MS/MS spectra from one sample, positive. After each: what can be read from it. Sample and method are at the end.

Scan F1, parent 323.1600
peakList = [(164.0706,1000,"C9H10NO2+"),(182.0812,787,"C9H12NO3+"),(124.0757,221,"C7H10NO+"),(136.0757,92,"C8H10NO+"),(165.0741,37),(183.0845,27)]
ID: Tentative composition C16H23N2O5+. Estimated probability 0.51. Eluted at 2.4 min.

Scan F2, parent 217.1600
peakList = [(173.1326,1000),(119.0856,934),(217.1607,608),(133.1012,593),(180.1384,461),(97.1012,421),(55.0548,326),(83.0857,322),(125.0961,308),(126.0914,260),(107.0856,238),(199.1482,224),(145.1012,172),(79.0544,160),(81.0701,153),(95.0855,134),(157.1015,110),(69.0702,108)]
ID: Fragments with one fitting formula: 173.1326 C13H17+, 157.1015 C12H13+, 145.1012 C11H13+, 133.1012 C10H13+, 119.0856 C9H11+, 107.0856 C8H11+, 97.1012 C7H13+, 95.0855 C7H11+, 83.0857 C6H11+, 81.0701 C6H9+, 79.0544 C6H7+, 69.0702 C5H9+, 55.0548 C4H7+. Formula: undetermined. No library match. Eluted at 2.2 min.

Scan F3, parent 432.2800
peakList = [(89.0598,1000,"C4H9O2+ from *CCOCCO"),(133.0859,648,"C6H13O3+ from *CCOCCOCCO"),(177.1123,163,"C8H17O4+ from *CCOCCOCCOCCO"),(415.2541,117,"C18H39O10+"),(86.0965,68),(87.0441,55,"C4H7O2+"),(70.0655,33),(131.0701,25),(72.0810,25),(221.1384,24),(84.0809,23),(107.0702,21)]
ID: Likely Nonaethylene glycol, OCCOCCOCCOCCOCCOCCOCCOCCOCCO (C18H38O10, [M+NH4]+). Class: Organooxygen compounds. Estimated probability 0.87. Eluted at 2.5 min.
Candidates for C18H38O10 [M+NH4]+, with the chance of each: Nonaethylene glycol, OCCOCCOCCOCCOCCOCCOCCOCCOCCO, p=0.87; none of these, p=0.13

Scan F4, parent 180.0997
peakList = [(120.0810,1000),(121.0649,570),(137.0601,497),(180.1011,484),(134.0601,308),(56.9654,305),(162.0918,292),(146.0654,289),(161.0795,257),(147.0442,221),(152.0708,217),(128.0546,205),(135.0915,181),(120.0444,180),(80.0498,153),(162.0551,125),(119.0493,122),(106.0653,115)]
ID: Tentative composition C8H15NNaO2+. Another ion of the same compound would help confirm this. Eluted at 1.7 min.

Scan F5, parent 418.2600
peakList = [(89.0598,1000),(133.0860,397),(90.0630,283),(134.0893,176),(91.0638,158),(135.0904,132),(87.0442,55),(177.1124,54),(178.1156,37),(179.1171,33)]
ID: Fragments with one fitting formula: 89.0598 C4H9O2+, 87.0442 C4H7O2+. Commonly read as 89.0598 (polyethylene glycol unit), though other structures fit. Tentative formulas, best first: C24H36NO5+ (58% of fragment height). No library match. Eluted at 2.1 min.

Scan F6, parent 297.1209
peakList = [(120.0809,1000,"C8H10N+"),(180.1021,262,"C10H14NO2+"),(86.0966,109,"C5H12N+"),(150.0585,100),(84.0810,91,"C5H10N+"),(70.0655,75,"C4H8N+"),(251.1401,73),(168.0656,50,"C8H10NO3+"),(129.1025,47,"C6H13N2O+"),(72.0812,41,"C4H10N+"),(122.0601,34),(121.0843,34),(136.0757,34),(80.0497,33),(297.1240,32,"C15H18N2NaO3+ precursor"),(134.0966,31),(279.1682,31),(116.0706,30)]
ID: Likely formula C15H18N2O3 ([M+Na]+, ion C15H18N2NaO3+). Another ion of the same compound would help confirm this. Estimated probability 0.71. Eluted at 1.9 min.

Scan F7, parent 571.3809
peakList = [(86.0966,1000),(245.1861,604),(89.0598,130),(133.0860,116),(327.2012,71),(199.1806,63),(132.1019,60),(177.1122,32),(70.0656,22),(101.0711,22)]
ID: Fragments with one fitting formula: 89.0598 C4H9O2+, 86.0966 C5H12N+. Commonly read as 86.0966 (leucine or isoleucine immonium), though other structures fit. Formula: undetermined. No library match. Eluted at 1.8 min.

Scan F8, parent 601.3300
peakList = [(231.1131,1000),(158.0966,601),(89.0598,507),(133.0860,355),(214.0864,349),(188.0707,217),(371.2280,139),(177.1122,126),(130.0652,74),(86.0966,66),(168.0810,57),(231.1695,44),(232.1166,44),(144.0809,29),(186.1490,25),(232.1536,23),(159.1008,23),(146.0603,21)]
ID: Fragments with one fitting formula: 158.0966 C11H12N+, 130.0652 C9H8N+, 89.0598 C4H9O2+, 86.0966 C5H12N+. Commonly read as 89.0598 (polyethylene glycol unit), though other structures fit. Formula: undetermined. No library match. Eluted at 2.0 min.

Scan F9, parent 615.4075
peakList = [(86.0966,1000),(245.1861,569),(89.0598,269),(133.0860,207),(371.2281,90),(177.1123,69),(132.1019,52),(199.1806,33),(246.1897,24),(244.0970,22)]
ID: Fragments with one fitting formula: 89.0598 C4H9O2+, 86.0966 C5H12N+. Commonly read as 89.0598 (polyethylene glycol unit), 86.0966 (leucine or isoleucine immonium), though other structures fit. Formula: undetermined. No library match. Eluted at 1.9 min.

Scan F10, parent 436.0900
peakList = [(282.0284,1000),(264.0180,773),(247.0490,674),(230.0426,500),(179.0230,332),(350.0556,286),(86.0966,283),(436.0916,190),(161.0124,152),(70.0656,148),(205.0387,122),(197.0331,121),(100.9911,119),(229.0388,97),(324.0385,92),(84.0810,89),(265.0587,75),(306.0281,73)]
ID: Fragments with one fitting formula: 86.0966 C5H12N+, 84.0810 C5H10N+, 70.0656 C4H8N+. Commonly read as 86.0966 (leucine or isoleucine immonium), though other structures fit. Tentative formulas, best first: C16H24NO9P2+ (100% of fragment height). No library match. Eluted at 1.7 min.

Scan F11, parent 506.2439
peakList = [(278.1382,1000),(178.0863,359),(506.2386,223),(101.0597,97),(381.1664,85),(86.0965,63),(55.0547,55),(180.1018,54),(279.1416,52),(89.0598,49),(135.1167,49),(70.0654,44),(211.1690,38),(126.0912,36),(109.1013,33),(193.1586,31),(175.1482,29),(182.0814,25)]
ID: Fragments with one fitting formula: 86.0965 C5H12N+, 55.0547 C4H7+. Formula: undetermined. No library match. Eluted at 2.5 min.

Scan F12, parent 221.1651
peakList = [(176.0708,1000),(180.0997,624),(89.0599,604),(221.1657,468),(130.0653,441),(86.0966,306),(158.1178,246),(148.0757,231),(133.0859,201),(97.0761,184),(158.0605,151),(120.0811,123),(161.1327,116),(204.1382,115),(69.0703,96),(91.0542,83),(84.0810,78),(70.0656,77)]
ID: Ion formula C13H21N2O+; adduct and structure open. This scan alone may not settle the call. Some main peaks are unassigned, so the spectrum may be mixed. Eluted at 1.7 min.

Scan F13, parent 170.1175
peakList = [(138.0914,1000,"C8H12NO+"),(110.0601,883,"C6H8NO+"),(170.1176,812,"C9H16NO2+ precursor"),(95.0856,743,"C7H11+"),(85.0649,550,"C5H9O+"),(140.1070,545,"C8H14NO+"),(123.0805,386,"C8H11O+"),(110.0965,298,"C7H12N+"),(97.0649,225,"C6H9O+"),(69.0702,169,"C5H9+"),(127.1118,169,"C8H15O+"),(67.0546,137,"C5H7+"),(81.0701,131,"C6H9+"),(138.0623,127),(93.0700,117,"C7H9+"),(113.0962,107,"C7H13O+"),(99.0441,106,"C5H7O2+"),(79.0544,98,"C6H7+")]
ID: Likely formula C9H15NO2 ([M+H]+, ion C9H16NO2+). Estimated probability 0.82. Eluted at 1.9 min.

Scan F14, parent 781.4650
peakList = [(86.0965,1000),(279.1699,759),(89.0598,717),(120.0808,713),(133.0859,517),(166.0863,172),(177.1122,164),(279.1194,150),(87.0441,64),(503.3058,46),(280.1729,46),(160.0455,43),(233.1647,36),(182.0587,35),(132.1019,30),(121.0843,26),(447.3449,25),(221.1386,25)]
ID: Fragments with one fitting formula: 120.0808 C8H10N+, 89.0598 C4H9O2+, 87.0441 C4H7O2+, 86.0965 C5H12N+. Commonly read as 120.0808 (phenylalanine immonium), 89.0598 (polyethylene glycol unit), 86.0965 (leucine or isoleucine immonium), though other structures fit. Formula: undetermined. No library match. Eluted at 2.3 min.

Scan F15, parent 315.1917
peakList = [(315.1917,1000,"C15H27N2O5+ precursor"),(157.0610,550,"C6H9N2O3+"),(111.0554,460,"C5H7N2O+"),(86.0966,94,"C5H12N+"),(70.0655,51,"C4H8N+"),(116.0707,50,"C5H10NO2+"),(84.0810,49,"C5H10N+"),(72.0811,44,"C4H10N+"),(269.1859,43,"C14H25N2O3+"),(129.1023,41,"C6H13N2O+"),(126.0914,38,"C7H12NO+"),(144.1021,32,"C7H14NO2+"),(81.0701,26,"C6H9+"),(114.0663,20),(71.0858,19),(173.1286,18),(158.1176,18),(158.0647,17)]
ID: Tentative composition C15H27N2O5+. Another ion of the same compound would help confirm this. Estimated probability 0.59. Eluted at 1.9 min.

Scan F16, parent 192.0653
peakList = [(146.0601,1000,"C9H8NO+"),(192.0656,101,"C10H10NO3+ precursor"),(147.0636,25)]
ID: [M+H]+ of C10H9NO3; best candidate, uncertain: 5-hydroxyindole-3-acetic acid, O=C(O)Cc1c[nH]c2ccc(O)cc12. Estimated probability 0.52. Eluted at 1.9 min.
Candidates for C10H9NO3 [M+H]+, with the chance of each: 5-hydroxyindole-3-acetic acid, O=C(O)Cc1c[nH]c2ccc(O)cc12, p=0.52; (2-oxo-2,3-dihydro-1H-indol-3-yl)acetic acid, O=C(O)CC1C(O)=Nc2ccccc21, p=0.04; none of these, p=0.44

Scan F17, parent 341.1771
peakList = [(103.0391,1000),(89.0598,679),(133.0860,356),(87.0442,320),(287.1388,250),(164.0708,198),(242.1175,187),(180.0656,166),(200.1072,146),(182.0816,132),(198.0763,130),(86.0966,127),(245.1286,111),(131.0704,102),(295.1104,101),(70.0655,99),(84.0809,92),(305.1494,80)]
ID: Fragments with one fitting formula: 103.0391 C4H7O3+, 89.0598 C4H9O2+, 87.0442 C4H7O2+, 86.0966 C5H12N+, 84.0809 C5H10N+, 70.0655 C4H8N+. Commonly read as 89.0598 (polyethylene glycol unit), though other structures fit. Formula: undetermined. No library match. Eluted at 1.7 min.

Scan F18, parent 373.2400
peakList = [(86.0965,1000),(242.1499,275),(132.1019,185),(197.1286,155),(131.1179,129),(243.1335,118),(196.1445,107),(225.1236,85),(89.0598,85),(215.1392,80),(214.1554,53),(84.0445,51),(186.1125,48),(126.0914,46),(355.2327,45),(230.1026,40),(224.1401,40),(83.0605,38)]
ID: Fragments with one fitting formula: 89.0598 C4H9O2+, 86.0965 C5H12N+, 84.0445 C4H6NO+. Commonly read as 86.0965 (leucine or isoleucine immonium), though other structures fit. Formula: undetermined. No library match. Eluted at 2.3 min.

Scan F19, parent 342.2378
peakList = [(86.0966,1000,"C5H12N+"),(116.0707,825,"C5H10NO2+"),(199.1806,454,"C11H23N2O+"),(70.0655,256,"C4H8N+"),(227.1757,175,"C12H23N2O2+"),(126.0914,102,"C7H12NO+"),(136.0758,93,"C8H10NO+"),(224.0242,88),(180.0655,85,"C9H10NO3+"),(84.0809,72,"C5H10N+"),(198.0761,67,"C9H12NO4+"),(162.0549,65,"C9H8NO2+"),(72.0811,57,"C4H10N+"),(181.0498,47,"C9H9O4+"),(129.1023,45,"C6H13N2O+"),(250.1068,38),(229.1547,36),(83.0857,33)]
ID: [M+H]+ of C17H31N3O4; a weak lead is Ile-Ile-Pro, CCC(C)C(N)C(=O)NC(C(=O)N1CCCC1C(=O)O)C(C)CC or something close to it. Class: Carboxylic acids and derivatives. Estimated probability 0.52. Eluted at 2.0 min.
Candidates for C17H31N3O4 [M+H]+, with the chance of each: Ile-Ile-Pro, CCC(C)C(N)C(=O)NC(C(=O)N1CCCC1C(=O)O)C(C)CC, p=0.25; Ile-Leu-Pro, CCC(C)C(N)C(=O)NC(CC(C)C)C(=O)N1CCCC1C(=O)O, p=0.08; Leu-Ile-Pro, CCC(C)C(NC(=O)C(N)CC(C)C)C(=O)N1CCCC1C(=O)O, p=0.05; Leu-Leu-Pro, CC(C)CC(N)C(=O)NC(CC(C)C)C(=O)N1CCCC1C(=O)O, p=0.05; none of these, p=0.57

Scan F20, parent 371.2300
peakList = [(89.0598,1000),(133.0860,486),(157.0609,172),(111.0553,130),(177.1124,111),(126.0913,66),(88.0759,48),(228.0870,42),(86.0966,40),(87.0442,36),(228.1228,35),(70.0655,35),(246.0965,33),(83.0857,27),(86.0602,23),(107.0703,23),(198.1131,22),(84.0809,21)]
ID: Fragments with one fitting formula: 111.0553 C5H7N2O+, 89.0598 C4H9O2+. Commonly read as 89.0598 (polyethylene glycol unit), though other structures fit. Formula: undetermined. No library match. Eluted at 2.4 min.

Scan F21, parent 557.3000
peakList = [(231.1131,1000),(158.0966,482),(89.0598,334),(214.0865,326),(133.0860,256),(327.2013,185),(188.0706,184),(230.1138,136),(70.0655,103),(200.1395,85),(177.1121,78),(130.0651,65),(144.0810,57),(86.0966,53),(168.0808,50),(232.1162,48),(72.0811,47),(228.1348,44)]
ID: Fragments with one fitting formula: 158.0966 C11H12N+, 144.0810 C10H10N+, 130.0651 C9H8N+, 89.0598 C4H9O2+, 86.0966 C5H12N+, 70.0655 C4H8N+. Commonly read as 89.0598 (polyethylene glycol unit), though other structures fit. Formula: undetermined. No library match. Eluted at 1.8 min.

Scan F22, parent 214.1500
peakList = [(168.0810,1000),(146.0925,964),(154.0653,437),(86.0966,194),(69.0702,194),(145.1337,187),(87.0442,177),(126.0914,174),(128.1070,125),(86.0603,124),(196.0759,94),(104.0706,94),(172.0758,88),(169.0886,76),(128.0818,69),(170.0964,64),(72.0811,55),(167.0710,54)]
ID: Formula: undetermined. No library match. Eluted at 1.8 min.

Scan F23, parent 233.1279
peakList = [(156.0809,1000,"C11H10N+"),(130.0652,935,"C9H8N+"),(174.0914,408,"C11H12NO+"),(215.1187,100,"C13H15N2O+"),(233.1285,69,"C13H17N2O2+ precursor"),(129.0699,45,"C10H9+"),(134.0811,38),(132.0807,35),(157.0844,33),(118.0651,31),(191.1182,31),(60.0449,28),(131.0686,25),(173.1078,23),(187.1483,20)]
ID: [M+H]+ of C13H16N2O2; best candidate, uncertain: N-acetyl-l-tryptophanol, CC(=O)NC(CO)Cc1c[nH]c2ccccc12. Class: Indoles and derivatives. Estimated probability 0.62. Eluted at 2.4 min.
Candidates for C13H16N2O2 [M+H]+, with the chance of each: N-acetyl-l-tryptophanol, CC(=O)NC(CO)Cc1c[nH]c2ccccc12, p=0.62; none of these, p=0.38

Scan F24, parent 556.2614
peakList = [(89.0598,1000,"C4H9O2+"),(133.0860,708,"C6H13O3+"),(157.0611,407),(459.2800,307,"C20H43O11+"),(70.0655,238),(347.1486,201),(177.1125,176,"C8H17O4+"),(86.0965,173),(111.0556,97),(84.0810,94),(129.1021,92),(72.0811,85),(476.3067,78),(237.1605,75),(167.0703,73,"C9H11O3+"),(175.0755,72,"C11H11O2+"),(88.0759,64),(87.0440,63,"C4H7O2+")]
ID: Tentative composition C20H46NO14S+. This spectrum alone may not be enough to confirm it. Estimated probability 0.57. Eluted at 2.1 min.

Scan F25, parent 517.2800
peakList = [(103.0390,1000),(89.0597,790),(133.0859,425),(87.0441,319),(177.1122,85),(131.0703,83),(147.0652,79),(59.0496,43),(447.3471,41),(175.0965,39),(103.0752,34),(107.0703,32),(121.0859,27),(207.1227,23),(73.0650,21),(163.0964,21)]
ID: Fragments with one fitting formula: 103.0390 C4H7O3+, 89.0597 C4H9O2+, 87.0441 C4H7O2+. Commonly read as 89.0597 (polyethylene glycol unit), though other structures fit. Tentative formulas, best first: C29H41O8+ (94% of fragment height). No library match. Eluted at 2.3 min.

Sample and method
Species: Homo sapiens
Acquired on: Q Exactive
Study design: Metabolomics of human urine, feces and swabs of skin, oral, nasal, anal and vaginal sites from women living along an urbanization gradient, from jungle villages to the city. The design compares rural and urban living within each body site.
Clinical group: healthy
Material: feces
Method: C18 positive ESI, Q Exactive
Extract: ethanol-water (9:1)
Title: Amerindians UrbanizationGradient
Repository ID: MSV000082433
